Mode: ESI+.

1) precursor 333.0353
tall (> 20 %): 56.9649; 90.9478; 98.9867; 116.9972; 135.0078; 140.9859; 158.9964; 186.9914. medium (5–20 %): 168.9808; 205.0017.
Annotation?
Unknown. Collision energy 60.

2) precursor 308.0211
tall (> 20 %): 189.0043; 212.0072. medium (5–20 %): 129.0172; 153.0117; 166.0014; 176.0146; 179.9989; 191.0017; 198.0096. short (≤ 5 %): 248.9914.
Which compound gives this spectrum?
Reads as calcium adduct ion (CaC13H11NO4Na+). Collision energy 25.

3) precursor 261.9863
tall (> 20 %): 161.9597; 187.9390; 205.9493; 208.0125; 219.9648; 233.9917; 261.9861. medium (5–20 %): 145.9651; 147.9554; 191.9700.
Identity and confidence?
Reads as inorganic or metal-containing ion. Collision energy 15.

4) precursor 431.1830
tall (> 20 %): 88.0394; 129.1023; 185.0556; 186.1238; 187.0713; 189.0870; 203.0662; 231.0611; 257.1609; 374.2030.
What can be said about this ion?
Tentative formulas, best first: C17H32N2NaO7S+ 0.11. By mass alone: 129.1023 C6H13N2O+, 88.0394 C3H6NO2+. Collision energy 25.

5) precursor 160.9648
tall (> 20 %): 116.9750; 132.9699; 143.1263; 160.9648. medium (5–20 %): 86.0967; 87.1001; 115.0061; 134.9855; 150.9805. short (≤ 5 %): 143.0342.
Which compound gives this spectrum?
Reads as inorganic or metal-containing ion. This scan alone may not settle the call. Collision energy 10.

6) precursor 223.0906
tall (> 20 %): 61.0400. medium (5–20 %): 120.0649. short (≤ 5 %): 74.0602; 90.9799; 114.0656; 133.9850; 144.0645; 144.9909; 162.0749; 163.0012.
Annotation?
Tentative formulas, best first: C11H15N2OS+ 0.37. Collision energy 15.

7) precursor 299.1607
tall (> 20 %): 281.1502 [C14H21N2O4+ loss of H2O]; 299.1609 [C14H23N2O5+ (precursor)]. medium (5–20 %): 100.0761 [C5H10NO+ loss of C9H13NO4]; 124.0761 [C7H10NO+ loss of C7H13NO4]; 129.1026 [C6H13N2O+ loss of C8H10O4]; 269.1502 [C13H21N2O4+ loss of CH2O]. short (≤ 5 %): 169.1341 [C9H17N2O+ loss of C5H6O4]; 212.9879; 253.1955; 271.0290.
Best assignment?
Tentative composition C14H23N2O5+. Collision energy 15.

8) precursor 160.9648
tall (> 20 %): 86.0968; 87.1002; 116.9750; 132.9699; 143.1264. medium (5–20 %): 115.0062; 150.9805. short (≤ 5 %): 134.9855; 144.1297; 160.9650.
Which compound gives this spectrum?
Reads as inorganic or metal-containing ion. This scan alone may not settle the call. Collision energy 20.

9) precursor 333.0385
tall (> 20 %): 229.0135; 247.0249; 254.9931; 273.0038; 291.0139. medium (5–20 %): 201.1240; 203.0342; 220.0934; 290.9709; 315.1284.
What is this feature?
Reads as metal adduct ion. Collision energy 20.

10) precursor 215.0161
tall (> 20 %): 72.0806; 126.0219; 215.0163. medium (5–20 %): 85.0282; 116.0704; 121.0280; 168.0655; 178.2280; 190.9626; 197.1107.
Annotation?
By mass alone: 85.0282 C4H5O2+. Collision energy 25.

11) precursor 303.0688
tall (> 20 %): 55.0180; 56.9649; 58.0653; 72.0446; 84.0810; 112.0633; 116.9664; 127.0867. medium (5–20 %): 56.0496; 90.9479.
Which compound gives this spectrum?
By mass alone: 84.0810 C5H10N+, 72.0446 C3H6NO+, 58.0653 C3H8N+, 56.0496 C3H6N+, 55.0180 C3H3O+. Commonly read as 84.0810 (lysine or pipecolate immonium), though other structures fit. Collision energy 80.

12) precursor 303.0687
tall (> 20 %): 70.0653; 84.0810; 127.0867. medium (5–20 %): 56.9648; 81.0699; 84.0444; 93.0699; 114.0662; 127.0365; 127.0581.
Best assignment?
Tentative formulas, best first: C8H11N6O7+ 0.15. Precursor loses C6H8O6 to 127.0365. By mass alone: 114.0662 C4H8N3O+, 93.0699 C7H9+, 84.0810 C5H10N+, 84.0444 C4H6NO+, 81.0699 C6H9+, 70.0653 C4H8N+. Commonly read as 84.0810 (lysine or pipecolate immonium), 70.0653 (proline immonium), though other structures fit. Collision energy 50.

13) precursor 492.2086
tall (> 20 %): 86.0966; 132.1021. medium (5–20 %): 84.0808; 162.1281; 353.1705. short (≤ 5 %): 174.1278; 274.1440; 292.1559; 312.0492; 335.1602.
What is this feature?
By mass alone: 162.1281 C11H16N+, 132.1021 C6H14NO2+, 86.0966 C5H12N+, 84.0808 C5H10N+. Commonly read as 86.0966 (leucine or isoleucine immonium), though other structures fit. Collision energy 40.

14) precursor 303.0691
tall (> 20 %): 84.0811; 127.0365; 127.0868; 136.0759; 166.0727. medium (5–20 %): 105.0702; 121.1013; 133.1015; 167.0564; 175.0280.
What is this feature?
Precursor loses C6H8O6 to 127.0365. By mass alone: 167.0564 C6H7N4O2+, 133.1015 C10H13+, 105.0702 C8H9+, 84.0811 C5H10N+. Commonly read as 84.0811 (lysine or pipecolate immonium), though other structures fit. Collision energy 40.

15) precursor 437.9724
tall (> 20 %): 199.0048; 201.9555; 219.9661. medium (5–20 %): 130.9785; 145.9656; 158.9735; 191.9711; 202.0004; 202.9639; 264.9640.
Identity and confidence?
Reads as inorganic or metal-containing ion. Collision energy 30.

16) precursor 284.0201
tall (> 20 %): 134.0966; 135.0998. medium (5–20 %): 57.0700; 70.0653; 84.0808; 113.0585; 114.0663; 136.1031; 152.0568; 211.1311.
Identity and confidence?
Ion formula C9H11NNaO6S+; adduct and structure open. This scan alone may not settle the call. Some main peaks are unassigned, so the spectrum may be mixed. Collision energy 50.

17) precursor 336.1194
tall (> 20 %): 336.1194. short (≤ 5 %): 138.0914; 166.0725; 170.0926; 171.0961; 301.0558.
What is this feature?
Ion formula C15H18N3O6+; adduct and structure open. This scan alone may not settle the call. Collision energy 10.

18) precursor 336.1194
tall (> 20 %): 336.1193 [C15H18N3O6+ (precursor)]. short (≤ 5 %): 166.0724; 170.0925 [C7H12N3O2+ loss of C8H6O4]; 171.0961; 290.1137 [C14H16N3O4+ loss of CH2O2]; 301.0556.
Best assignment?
Tentative composition C15H18N3O6+. Collision energy 15.

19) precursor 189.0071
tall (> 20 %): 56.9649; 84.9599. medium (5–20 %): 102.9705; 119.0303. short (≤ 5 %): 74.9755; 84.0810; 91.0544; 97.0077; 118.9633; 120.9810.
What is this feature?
Reads as calcium adduct ion (CaC5H9O5+). Collision energy 60.

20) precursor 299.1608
tall (> 20 %): 100.0761 [C5H10NO+ loss of C9H13NO4]; 129.1026 [C6H13N2O+ loss of C8H10O4]; 272.9747; 281.1503 [C14H21N2O4+ loss of H2O]; 299.1609 [C14H23N2O5+ (precursor)]. medium (5–20 %): 124.0761 [C7H10NO+ loss of C7H13NO4]; 243.0182; 256.9973; 269.1502 [C13H21N2O4+ loss of CH2O]; 271.9907.
Identity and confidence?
Tentative composition C14H23N2O5+. This scan alone may not settle the call. Collision energy 25.

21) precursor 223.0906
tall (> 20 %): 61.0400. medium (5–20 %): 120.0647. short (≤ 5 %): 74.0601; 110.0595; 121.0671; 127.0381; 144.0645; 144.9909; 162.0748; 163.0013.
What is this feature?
Tentative formulas, best first: C11H15N2OS+ 0.41. Collision energy 20.

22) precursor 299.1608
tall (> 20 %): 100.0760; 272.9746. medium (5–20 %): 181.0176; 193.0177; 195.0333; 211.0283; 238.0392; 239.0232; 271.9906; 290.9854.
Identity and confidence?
Tentative composition C14H23N2O5+. This scan alone may not settle the call. Some main peaks are unassigned, so the spectrum may be mixed. Collision energy 40.

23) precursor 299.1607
tall (> 20 %): 100.0760 [C5H10NO+ loss of C9H13NO4]; 129.1026 [C6H13N2O+ loss of C8H10O4]; 272.9746. medium (5–20 %): 124.0760 [C7H10NO+ loss of C7H13NO4]; 238.0392; 239.0232; 269.1501 [C13H21N2O4+ loss of CH2O]; 271.9906; 281.1501 [C14H21N2O4+ loss of H2O]; 290.9853.
Annotation?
Tentative composition C14H23N2O5+. This scan alone may not settle the call. Collision energy 30.

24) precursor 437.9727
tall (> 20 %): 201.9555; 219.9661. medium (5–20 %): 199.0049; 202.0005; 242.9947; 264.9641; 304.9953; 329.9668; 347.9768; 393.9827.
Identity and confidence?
Reads as inorganic or metal-containing ion. Collision energy 20.

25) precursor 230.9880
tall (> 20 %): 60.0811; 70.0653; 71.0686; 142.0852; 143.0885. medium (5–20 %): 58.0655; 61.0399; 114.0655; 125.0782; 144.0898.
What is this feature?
No annotation. Collision energy 40.

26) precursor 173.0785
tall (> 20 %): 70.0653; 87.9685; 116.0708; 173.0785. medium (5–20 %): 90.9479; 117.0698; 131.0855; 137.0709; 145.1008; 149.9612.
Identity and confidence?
By mass alone: 116.0708 C5H10NO2+, 70.0653 C4H8N+. Commonly read as 70.0653 (proline immonium), though other structures fit. Collision energy 25.

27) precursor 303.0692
tall (> 20 %): 127.0368 [C4H8NaO3+ loss of C6H8O6]. medium (5–20 %): 127.0868; 136.0759; 166.0727; 181.0112 [C6H6NaO5+ loss of C4H10O4]; 199.0217 [C6H8NaO6+ loss of C4H8O3]; 216.0329; 257.2264. short (≤ 5 %): 201.1640; 303.0694 [C10H16NaO9+ (precursor)].
Best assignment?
Tentative composition C10H16NaO9+. Collision energy 30.

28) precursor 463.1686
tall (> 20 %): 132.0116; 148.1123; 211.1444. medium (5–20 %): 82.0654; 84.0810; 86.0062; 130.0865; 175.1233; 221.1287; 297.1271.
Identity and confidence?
Tentative formulas, best first: C26H27N2O4S+ 0.21. By mass alone: 148.1123 C10H14N+, 130.0865 C6H12NO2+, 84.0810 C5H10N+, 82.0654 C5H8N+. Collision energy 40.

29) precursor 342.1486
tall (> 20 %): 82.0654 [C5H8N+]; 84.0811 [C5H10N+]; 86.0062 [C3H4NS+]; 130.0866 [C6H12NO2+]; 132.0117 [C4H6NO2S+]; 148.1124 [C10H14N+ loss of C5H10N2O4S]; 166.1230 [C10H16NO+ loss of C5H8N2O3S]; 211.1445 [C11H19N2O2+ loss of C4H5NO2S]; 297.1272 [C14H21N2O3S+ loss of CH3NO]. medium (5–20 %): 175.1233 [C11H15N2+ loss of C4H9NO4S].
Best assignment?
Tentative composition C15H24N3O4S+. Collision energy 40.

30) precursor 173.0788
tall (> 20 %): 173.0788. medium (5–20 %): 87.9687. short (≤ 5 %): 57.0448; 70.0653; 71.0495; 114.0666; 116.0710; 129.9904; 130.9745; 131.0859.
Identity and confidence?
By mass alone: 116.0710 C5H10NO2+, 114.0666 C4H8N3O+, 70.0653 C4H8N+, 57.0448 C2H5N2+. Commonly read as 70.0653 (proline immonium), though other structures fit. Collision energy 20.

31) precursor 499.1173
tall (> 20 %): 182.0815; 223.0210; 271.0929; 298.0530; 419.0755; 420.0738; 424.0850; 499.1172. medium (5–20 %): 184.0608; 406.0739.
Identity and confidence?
Tentative formulas, best first: C16H27N4O10S2+ 0.27. Precursor loses C2H5NO2 to 424.0850. Collision energy 20.

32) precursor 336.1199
tall (> 20 %): 336.1198 [C15H18N3O6+ (precursor)]. medium (5–20 %): 179.1181 [C10H15N2O+ loss of C5H3NO5]; 232.0119; 246.1243 [C13H16N3O2+ loss of C2H2O4]; 256.0120; 262.0952 [C13H14N2O4+•]; 290.1141 [C14H16N3O4+ loss of CH2O2]; 291.0981 [C14H15N2O5+ loss of CH3NO]. short (≤ 5 %): 229.0977 [C13H13N2O2+ loss of C2H5NO4]; 292.1302 [C14H18N3O4+ loss of CO2].
Best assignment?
C15H18N3O6+; most likely C15H17N3O6 as [M+H]+. No structure assigned. This scan alone may not settle the call. Collision energy 25.

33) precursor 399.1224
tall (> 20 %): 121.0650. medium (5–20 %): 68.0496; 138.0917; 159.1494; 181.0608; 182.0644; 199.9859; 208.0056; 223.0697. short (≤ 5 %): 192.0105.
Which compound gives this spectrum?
By mass alone: 159.1494 C8H19N2O+, 138.0917 C8H12NO+, 121.0650 C8H9O+, 68.0496 C4H6N+. Collision energy 40.

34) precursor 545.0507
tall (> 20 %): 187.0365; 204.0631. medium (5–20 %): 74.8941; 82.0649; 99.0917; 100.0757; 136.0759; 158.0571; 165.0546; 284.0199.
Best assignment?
By mass alone: 136.0759 C8H10NO+, 100.0757 C5H10NO+, 99.0917 C5H11N2+, 82.0649 C5H8N+. Collision energy 50.

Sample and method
Organism listed for the study: Homo sapiens
Data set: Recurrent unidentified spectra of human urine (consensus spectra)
